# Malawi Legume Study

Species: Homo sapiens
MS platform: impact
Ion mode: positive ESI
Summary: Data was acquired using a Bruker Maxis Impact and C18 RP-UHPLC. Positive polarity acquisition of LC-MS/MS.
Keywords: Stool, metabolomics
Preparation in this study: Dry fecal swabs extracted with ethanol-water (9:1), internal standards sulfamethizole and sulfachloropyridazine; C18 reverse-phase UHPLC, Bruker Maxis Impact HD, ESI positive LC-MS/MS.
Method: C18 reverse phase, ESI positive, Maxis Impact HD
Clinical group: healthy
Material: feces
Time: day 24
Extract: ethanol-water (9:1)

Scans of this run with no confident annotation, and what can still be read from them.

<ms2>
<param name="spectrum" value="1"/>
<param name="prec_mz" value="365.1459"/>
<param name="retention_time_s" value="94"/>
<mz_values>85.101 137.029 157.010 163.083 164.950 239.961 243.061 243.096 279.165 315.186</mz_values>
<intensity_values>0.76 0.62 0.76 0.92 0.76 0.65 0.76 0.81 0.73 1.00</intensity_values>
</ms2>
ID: Ion formula probably C19H22N2NaO4+. This ion alone may not settle the call.

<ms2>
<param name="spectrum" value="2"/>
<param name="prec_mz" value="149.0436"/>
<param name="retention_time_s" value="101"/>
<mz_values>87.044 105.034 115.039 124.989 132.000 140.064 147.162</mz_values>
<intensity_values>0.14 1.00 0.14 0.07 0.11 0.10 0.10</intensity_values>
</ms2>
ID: Low-mass fragments fit 115.039 C5H7O3+, 87.044 C4H7O2+.

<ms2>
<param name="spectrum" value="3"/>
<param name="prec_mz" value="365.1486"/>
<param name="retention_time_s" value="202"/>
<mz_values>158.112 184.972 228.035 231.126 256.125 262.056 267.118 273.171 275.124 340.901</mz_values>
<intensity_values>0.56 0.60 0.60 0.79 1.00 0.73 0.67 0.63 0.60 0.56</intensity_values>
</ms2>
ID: Ion formula probably C19H22N2NaO4+. This ion alone may not settle the call.

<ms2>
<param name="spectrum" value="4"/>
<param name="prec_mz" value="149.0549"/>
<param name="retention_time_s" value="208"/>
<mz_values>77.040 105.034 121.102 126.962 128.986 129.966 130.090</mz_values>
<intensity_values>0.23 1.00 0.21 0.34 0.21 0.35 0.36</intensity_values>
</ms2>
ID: No annotation.

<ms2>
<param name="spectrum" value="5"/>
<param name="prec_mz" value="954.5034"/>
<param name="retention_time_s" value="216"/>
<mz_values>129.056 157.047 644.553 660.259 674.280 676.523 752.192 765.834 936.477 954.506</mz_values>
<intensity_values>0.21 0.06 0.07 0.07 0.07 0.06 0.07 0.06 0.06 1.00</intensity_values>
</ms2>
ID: Likely formula C48H75NO18 ([M+H]+, ion C48H76NO18+). Likely class: Steroids and steroid derivatives. This scan alone may not settle the call. Estimated probability 0.85.

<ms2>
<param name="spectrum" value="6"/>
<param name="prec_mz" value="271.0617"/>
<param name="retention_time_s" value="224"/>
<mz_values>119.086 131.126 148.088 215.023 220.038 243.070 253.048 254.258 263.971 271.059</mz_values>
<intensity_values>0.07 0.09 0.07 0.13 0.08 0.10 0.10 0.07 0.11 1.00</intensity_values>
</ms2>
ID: Composition C15H11O5+; not identified further. This scan alone may not settle the call.

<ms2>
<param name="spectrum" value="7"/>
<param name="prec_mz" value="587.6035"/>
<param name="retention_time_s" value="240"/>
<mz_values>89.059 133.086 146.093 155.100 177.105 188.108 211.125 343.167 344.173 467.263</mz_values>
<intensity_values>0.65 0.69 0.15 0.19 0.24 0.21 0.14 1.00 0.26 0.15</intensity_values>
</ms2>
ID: Low-mass fragments fit 89.059 C4H9O2+. Often a marker: 89.059 (polyethylene glycol unit); isomers are possible.

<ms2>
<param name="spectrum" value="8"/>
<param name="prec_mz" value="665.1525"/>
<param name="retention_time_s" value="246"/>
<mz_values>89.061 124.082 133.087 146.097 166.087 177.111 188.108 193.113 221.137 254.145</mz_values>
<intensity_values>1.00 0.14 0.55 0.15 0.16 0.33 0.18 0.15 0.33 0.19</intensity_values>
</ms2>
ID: Low-mass fragments fit 146.097 C10H12N+, 89.061 C4H9O2+. Often a marker: 89.061 (polyethylene glycol unit); isomers are possible.

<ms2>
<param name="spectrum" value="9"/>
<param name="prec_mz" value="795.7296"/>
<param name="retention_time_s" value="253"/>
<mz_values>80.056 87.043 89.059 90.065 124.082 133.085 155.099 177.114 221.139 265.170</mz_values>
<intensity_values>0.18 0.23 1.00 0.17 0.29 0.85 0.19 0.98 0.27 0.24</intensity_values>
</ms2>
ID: Low-mass fragments fit 89.059 C4H9O2+, 87.043 C4H7O2+. Often a marker: 89.059 (polyethylene glycol unit); isomers are possible.

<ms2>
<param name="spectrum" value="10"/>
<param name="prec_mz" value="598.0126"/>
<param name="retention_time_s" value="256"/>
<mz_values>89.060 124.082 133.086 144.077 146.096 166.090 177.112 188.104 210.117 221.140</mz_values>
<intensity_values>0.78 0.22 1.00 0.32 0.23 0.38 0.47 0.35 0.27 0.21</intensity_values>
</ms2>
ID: Low-mass fragments fit 89.060 C4H9O2+. Often a marker: 89.060 (polyethylene glycol unit); isomers are possible.

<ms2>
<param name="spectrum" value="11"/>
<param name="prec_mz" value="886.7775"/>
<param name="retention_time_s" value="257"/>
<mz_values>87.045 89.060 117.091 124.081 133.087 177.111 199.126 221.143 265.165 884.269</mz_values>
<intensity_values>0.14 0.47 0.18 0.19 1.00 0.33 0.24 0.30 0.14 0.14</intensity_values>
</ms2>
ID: Low-mass fragments fit 89.060 C4H9O2+, 87.045 C4H7O2+. Often a marker: 89.060 (polyethylene glycol unit); isomers are possible.

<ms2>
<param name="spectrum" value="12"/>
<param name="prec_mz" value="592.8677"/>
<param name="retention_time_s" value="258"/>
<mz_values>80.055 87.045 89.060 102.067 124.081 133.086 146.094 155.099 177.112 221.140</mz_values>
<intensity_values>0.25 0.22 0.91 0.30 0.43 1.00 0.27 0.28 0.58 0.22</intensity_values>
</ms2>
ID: Low-mass fragments fit 89.060 C4H9O2+, 87.045 C4H7O2+. Often a marker: 89.060 (polyethylene glycol unit); isomers are possible.

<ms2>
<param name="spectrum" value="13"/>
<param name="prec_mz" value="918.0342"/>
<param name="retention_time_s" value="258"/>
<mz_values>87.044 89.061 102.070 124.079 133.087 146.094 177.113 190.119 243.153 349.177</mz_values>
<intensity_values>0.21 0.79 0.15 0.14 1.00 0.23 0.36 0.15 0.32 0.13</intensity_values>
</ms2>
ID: Low-mass fragments fit 133.087 C6H13O3+, 89.061 C4H9O2+, 87.044 C4H7O2+. Often a marker: 133.087 (polyethylene glycol unit), 89.061 (polyethylene glycol unit); isomers are possible.

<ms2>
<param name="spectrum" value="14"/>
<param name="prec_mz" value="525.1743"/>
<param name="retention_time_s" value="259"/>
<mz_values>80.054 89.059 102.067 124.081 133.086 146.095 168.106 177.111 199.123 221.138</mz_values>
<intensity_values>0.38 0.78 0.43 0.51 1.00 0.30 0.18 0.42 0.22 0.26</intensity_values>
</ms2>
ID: Low-mass fragments fit 89.059 C4H9O2+. Often a marker: 89.059 (polyethylene glycol unit); isomers are possible.

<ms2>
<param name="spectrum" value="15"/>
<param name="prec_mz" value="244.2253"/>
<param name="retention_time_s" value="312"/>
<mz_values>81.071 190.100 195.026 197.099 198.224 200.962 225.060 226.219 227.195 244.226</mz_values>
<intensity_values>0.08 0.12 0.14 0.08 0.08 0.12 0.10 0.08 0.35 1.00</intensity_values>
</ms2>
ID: Composition C14H30NO2+; not identified further. This scan alone may not settle the call.
